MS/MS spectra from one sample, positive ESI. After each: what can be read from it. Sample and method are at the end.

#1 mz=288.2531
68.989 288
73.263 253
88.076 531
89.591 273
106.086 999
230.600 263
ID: Ion C16H34NO3+, likely [M+H]+ of C16H33NO3; structure open. (p = 0.75) The spectrum may be mixed. Elutes at 7.6 min. Energy setting: 30.
Possible structures for C16H33NO3 [M+H]+ (probability): Lauryl diethanolamide, CCCCCCCCCCCC(=O)N(CCO)CCO (0.32) | other (0.68)

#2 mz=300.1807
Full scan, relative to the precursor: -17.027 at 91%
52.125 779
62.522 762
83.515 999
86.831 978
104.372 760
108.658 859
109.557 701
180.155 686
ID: Ion formula probably C15H26NO5+. A better scan would help confirm this. Some main peaks are unassigned, so the spectrum may be mixed. Elutes at 7.6 min. Energy setting: 30.

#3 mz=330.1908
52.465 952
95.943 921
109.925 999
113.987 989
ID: Ion formula probably C16H28NO6+. A better scan would help confirm this. Some main peaks are unassigned, so the spectrum may be mixed. The spectrum may be mixed. Elutes at 7.6 min. Energy setting: 30.

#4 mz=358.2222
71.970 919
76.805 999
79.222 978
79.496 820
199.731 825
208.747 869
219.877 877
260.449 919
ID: Ion formula probably C18H32NO6+. This ion alone may not settle the call. Some main peaks are unassigned, so the spectrum may be mixed. The spectrum may be mixed. Elutes at 7.6 min. Energy setting: 30.

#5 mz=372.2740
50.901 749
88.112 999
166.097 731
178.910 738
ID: Composition C20H38NO5+; not identified further. A better scan would help confirm this. Elutes at 7.6 min. Energy setting: 30.

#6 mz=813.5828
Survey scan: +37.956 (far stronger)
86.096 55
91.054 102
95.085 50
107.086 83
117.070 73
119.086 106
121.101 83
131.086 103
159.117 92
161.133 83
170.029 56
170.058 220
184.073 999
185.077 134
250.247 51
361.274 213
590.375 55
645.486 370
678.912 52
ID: Ion formula probably C45H83NO9P+. Elutes at 7.6 min. Energy setting: 30.

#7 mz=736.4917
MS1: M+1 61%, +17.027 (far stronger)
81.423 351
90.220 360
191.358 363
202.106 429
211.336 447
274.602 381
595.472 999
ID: Precursor loses C2H8NO4P to 595.472. Composition C41H71NO8P+; not identified further. A better scan would help confirm this. Some main peaks are unassigned, so the spectrum may be mixed. Elutes at 7.6 min. Energy setting: 30.

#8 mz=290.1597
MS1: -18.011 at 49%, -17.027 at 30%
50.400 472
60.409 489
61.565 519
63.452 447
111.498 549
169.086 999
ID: Composition C13H24NO6+; not identified further. A better scan would help confirm this. Some main peaks are unassigned, so the spectrum may be mixed. Elutes at 7.6 min. Energy setting: 30.

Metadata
Organism: Caenorhabditis elegans
MS platform: Thermo Orbitrap ID-X Tribrid
Genotype: wild type
Material: whole worms (day 1 adults)
Medium: NGM plates with OP50, 51 mM NaCl
Time: day 1 adult
Method: positive mode lipidomics, C18
Run details: sample source: C.Elegans tissue
Dataset: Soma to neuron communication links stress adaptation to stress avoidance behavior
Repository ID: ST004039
